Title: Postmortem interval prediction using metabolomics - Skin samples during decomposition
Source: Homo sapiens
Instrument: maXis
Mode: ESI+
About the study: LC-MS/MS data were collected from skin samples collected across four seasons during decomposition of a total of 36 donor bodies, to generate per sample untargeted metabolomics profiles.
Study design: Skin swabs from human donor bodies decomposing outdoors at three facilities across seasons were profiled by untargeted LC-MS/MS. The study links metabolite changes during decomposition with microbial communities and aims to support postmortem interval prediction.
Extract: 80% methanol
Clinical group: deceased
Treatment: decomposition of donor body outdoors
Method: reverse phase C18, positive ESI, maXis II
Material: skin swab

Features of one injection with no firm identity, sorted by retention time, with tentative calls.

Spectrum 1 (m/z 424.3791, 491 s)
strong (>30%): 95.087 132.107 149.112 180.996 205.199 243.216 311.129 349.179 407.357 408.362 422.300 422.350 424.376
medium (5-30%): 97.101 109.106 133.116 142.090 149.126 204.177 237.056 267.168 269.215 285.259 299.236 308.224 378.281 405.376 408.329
Mass differences fit NH3 to 407.357. By mass alone: 97.101 C7H13+, 95.087 C7H11+. No formula scored well. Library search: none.

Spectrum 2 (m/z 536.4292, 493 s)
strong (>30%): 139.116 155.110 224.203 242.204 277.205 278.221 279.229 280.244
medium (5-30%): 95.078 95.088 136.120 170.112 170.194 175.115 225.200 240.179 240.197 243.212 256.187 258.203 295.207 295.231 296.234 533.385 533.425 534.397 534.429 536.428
No formula scored well. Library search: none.

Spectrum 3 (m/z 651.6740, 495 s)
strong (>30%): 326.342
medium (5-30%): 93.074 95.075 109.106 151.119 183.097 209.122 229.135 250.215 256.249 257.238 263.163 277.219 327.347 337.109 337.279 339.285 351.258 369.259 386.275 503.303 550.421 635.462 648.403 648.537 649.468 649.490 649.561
Tentative composition C42H87N2O2+. Another ion of the same compound would help confirm this.
